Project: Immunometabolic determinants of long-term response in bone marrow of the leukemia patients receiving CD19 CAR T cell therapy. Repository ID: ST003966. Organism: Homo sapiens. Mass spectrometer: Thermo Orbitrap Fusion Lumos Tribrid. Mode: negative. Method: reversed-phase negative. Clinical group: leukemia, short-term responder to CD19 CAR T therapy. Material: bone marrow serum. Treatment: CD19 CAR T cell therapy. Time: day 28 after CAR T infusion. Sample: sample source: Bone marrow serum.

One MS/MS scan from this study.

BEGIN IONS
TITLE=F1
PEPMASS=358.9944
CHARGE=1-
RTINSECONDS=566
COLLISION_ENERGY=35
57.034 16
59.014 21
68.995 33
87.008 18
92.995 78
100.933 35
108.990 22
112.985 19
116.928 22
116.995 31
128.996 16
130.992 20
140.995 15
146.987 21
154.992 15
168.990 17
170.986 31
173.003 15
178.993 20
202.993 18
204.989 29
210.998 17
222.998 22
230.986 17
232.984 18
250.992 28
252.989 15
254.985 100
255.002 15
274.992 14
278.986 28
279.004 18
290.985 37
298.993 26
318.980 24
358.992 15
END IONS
Likely metal adduct ion.
